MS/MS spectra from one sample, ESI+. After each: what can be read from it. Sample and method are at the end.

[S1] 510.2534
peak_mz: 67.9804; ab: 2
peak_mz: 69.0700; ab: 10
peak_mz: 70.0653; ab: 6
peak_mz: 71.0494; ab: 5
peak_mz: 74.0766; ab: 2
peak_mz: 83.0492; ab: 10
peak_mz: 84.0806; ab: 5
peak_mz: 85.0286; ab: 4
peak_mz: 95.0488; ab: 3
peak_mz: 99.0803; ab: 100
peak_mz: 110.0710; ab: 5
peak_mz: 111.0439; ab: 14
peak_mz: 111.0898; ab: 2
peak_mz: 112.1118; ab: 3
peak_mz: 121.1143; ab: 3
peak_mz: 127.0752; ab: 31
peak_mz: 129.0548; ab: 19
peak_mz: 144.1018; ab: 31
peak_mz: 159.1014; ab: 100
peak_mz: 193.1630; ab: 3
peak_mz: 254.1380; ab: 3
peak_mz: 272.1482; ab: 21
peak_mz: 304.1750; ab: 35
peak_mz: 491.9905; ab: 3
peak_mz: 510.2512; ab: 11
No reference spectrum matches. Ranked ion formulas (unconfirmed): C22H40NO12+ (92% of fragment height). If C22H40NO12+: fragments: 304.1750 C14H26NO6+, 272.1482 C13H22NO5+, 159.1014 C8H15O3+, 129.0548 C6H9O3+, 127.0752 C7H11O2+, 111.0439 C6H7O2+, 99.0803 C6H11O+, 83.0492 C5H7O+, 71.0494 C4H7O+, 69.0700 C5H9+. RT 148 s.

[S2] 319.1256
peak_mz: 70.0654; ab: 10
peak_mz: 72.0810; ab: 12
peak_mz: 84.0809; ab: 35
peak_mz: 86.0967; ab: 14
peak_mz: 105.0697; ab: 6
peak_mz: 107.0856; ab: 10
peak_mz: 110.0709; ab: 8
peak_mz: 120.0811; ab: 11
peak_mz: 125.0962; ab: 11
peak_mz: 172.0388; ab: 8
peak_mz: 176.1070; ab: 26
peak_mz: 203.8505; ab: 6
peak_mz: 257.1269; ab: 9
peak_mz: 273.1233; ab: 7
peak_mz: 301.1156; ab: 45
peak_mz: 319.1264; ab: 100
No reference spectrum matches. Ranked ion formulas (unconfirmed): C17H17F2N2O2+ (86% of fragment height); C14H20N2NaO5+ (80% of fragment height). The first would be C17H16F2N2O2 as [M+H]+. If C17H17F2N2O2+: peaks explained: 301.1156 C17H15F2N2O+, 257.1269 C15H17N2O2+, 172.0388 C10H6NO2+, 125.0962 C8H13O+, 105.0697 C8H9+, 86.0967 C5H12N+, 84.0809 C5H10N+, 72.0810 C4H10N+, 70.0654 C4H8N+. Losses from the precursor: H2O to 301.1156. RT 149 s.

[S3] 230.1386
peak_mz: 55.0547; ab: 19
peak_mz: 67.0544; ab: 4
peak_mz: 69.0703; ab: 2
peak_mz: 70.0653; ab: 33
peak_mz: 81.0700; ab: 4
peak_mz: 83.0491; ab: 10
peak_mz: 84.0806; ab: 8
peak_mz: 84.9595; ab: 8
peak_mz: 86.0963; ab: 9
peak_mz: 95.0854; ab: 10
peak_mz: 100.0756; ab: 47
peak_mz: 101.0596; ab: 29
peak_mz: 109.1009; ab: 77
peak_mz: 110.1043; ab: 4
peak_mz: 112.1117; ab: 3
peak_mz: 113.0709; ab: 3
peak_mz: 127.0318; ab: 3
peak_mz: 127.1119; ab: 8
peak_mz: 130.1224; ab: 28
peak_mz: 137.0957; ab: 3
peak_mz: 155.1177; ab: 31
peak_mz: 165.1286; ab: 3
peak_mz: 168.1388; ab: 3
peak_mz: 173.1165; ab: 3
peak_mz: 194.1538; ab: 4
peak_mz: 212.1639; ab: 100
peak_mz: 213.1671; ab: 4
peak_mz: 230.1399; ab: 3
Ion formula probably C11H20NO4+. A better scan would help confirm this. RT 153 s.
Assigned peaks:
- 230.1399 = C11H20NO4+ precursor
- 130.1224 = C7H16NO+ (loss of C4H4O3)
- 127.1119 = C8H15O+ (loss of C3H5NO3)
- 109.1009 = C8H13+ (loss of C3H7NO4)
- 101.0596 = C5H9O2+ (loss of C6H11NO2)
- 100.0756 = C5H10NO+ (loss of C6H10O3)
- 95.0854 = C7H11+ (loss of C4H9NO4)
- 86.0963 = C5H12N+ (loss of C6H8O4)
- 84.0806 = C5H10N+ (loss of C6H10O4)
- 83.0491 = C5H7O+ (loss of C6H13NO3)
- 81.0700 = C6H9+ (loss of C5H11NO4)
- 70.0653 = C4H8N+ (loss of C7H12O4)
- 67.0544 = C5H7+ (loss of C6H13NO4)
- 55.0547 = C4H7+ (loss of C7H13NO4)

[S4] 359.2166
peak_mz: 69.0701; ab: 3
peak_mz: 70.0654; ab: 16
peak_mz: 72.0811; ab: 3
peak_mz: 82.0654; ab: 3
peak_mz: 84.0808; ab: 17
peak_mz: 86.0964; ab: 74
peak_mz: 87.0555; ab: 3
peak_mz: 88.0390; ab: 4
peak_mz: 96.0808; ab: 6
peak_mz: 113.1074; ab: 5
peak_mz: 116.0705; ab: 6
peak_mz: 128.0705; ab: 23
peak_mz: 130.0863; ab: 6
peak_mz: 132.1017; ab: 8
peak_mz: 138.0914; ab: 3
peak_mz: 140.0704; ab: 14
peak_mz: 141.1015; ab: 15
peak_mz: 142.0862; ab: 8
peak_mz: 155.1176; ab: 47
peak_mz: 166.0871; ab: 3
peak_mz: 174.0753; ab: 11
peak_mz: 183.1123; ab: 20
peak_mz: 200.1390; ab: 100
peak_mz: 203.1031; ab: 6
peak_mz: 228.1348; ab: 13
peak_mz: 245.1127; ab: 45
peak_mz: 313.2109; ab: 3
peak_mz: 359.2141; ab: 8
C17H31N2O6+; most likely C17H30N2O6 as [M+H]+. No structure assigned. Likely class: Carboxylic acids and derivatives. A better scan would help confirm this. RT 158 s.
Assigned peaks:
- 359.2141 = C17H31N2O6+ precursor
- 245.1127 = C10H17N2O5+ (loss of C7H14O)
- 203.1031 = C8H15N2O4+ (loss of C9H16O2)
- 183.1123 = C9H15N2O2+ (loss of C8H16O4)
- 174.0753 = C7H12NO4+ (loss of C10H19NO2)
- 155.1176 = C8H15N2O+
- 142.0862 = C7H12NO2+
- 141.1015 = C7H13N2O+
- 140.0704 = C7H10NO2+
- 132.1017 = C6H14NO2+
- 130.0863 = C6H12NO2+
- 128.0705 = C6H10NO2+
- 116.0705 = C5H10NO2+
- 113.1074 = C6H13N2+
- 96.0808 = C6H10N+
- 86.0964 = C5H12N+
- 84.0808 = C5H10N+
- 70.0654 = C4H8N+

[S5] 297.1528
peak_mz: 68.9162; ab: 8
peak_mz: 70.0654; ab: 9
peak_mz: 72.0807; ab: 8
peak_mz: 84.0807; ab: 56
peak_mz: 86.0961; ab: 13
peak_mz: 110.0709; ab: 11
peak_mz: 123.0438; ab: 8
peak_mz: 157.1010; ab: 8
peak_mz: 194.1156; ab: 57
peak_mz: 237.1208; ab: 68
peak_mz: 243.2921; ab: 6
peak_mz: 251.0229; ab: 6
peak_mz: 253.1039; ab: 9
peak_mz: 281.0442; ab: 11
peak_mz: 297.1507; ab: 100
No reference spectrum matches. No confident formula. Small ions: 123.0438 C7H7O2+, 110.0709 C5H8N3+, 86.0961 C5H12N+, 84.0807 C5H10N+, 72.0807 C4H10N+, 70.0654 C4H8N+. Commonly read as 110.0709 (histidine immonium), 86.0961 (leucine or isoleucine immonium), 84.0807 (lysine or pipecolate immonium), though other structures fit. RT 159 s.

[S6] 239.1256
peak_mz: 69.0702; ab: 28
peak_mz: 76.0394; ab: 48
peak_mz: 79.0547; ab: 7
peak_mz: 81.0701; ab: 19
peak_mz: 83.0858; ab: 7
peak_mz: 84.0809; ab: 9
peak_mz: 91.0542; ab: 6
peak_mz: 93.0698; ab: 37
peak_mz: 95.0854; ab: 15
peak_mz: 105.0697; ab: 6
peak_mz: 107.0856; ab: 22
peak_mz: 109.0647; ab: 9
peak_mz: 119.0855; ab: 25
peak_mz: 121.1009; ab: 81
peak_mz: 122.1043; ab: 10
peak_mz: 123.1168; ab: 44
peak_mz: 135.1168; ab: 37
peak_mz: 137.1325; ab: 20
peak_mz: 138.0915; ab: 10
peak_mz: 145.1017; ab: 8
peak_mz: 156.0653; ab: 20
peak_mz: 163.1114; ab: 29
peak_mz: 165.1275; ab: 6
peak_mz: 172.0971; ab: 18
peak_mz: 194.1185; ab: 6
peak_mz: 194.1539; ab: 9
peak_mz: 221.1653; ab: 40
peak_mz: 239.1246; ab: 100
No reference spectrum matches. No confident formula. Small ions: 172.0971 C8H14NO3+, 163.1114 C11H15O+, 137.1325 C10H17+, 123.1168 C9H15+, 121.1009 C9H13+, 95.0854 C7H11+, 84.0809 C5H10N+, 83.0858 C6H11+, 81.0701 C6H9+, 76.0394 C2H6NO2+, 69.0702 C5H9+. RT 167 s.

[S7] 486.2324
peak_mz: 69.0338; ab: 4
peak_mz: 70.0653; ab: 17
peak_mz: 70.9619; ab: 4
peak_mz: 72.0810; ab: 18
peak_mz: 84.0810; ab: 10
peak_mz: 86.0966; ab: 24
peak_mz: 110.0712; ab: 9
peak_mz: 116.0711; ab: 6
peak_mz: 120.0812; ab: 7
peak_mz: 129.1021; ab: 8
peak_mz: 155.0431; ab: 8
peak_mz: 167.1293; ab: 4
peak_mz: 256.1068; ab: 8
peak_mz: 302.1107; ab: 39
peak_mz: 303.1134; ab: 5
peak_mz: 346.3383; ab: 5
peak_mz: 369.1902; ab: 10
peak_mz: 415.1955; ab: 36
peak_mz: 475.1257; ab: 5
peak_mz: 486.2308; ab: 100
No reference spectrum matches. No confident formula. Small ions: 129.1021 C6H13N2O+, 120.0812 C8H10N+, 116.0711 C5H10NO2+, 110.0712 C5H8N3+, 86.0966 C5H12N+, 84.0810 C5H10N+, 72.0810 C4H10N+, 70.0653 C4H8N+, 69.0338 C4H5O+. Commonly read as 120.0812 (phenylalanine immonium), 110.0712 (histidine immonium), 86.0966 (leucine or isoleucine immonium), though other structures fit. RT 170 s.

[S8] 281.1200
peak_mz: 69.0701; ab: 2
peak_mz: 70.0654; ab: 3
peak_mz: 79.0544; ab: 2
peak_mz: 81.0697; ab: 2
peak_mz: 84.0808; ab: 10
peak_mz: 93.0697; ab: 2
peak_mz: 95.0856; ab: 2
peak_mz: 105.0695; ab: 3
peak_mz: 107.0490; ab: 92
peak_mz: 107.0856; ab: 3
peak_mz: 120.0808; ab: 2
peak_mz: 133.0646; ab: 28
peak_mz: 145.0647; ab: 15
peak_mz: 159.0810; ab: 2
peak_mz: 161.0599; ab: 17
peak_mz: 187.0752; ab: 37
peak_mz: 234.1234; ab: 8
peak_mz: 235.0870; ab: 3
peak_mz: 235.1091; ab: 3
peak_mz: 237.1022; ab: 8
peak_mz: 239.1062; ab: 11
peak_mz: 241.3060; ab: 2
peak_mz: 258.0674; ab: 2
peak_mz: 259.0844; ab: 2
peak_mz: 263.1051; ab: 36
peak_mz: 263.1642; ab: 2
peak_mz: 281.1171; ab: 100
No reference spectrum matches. No confident formula. Small ions: 107.0490 C7H7O+. RT 172 s.

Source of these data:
Species: Mus musculus
MS platform: Q Exactive
Run details: treatment: MV; time: pre sleep deprivation; strain: C57BL/6N; latitude and longitude as deposited: 42.06 N, 87.67 W; material: stool; method: C18 reverse phase, positive mode, Q Exactive; extract: methanol-water (1:1); sleep: ad libitum
Project: ONR Primary - Stool
MassIVE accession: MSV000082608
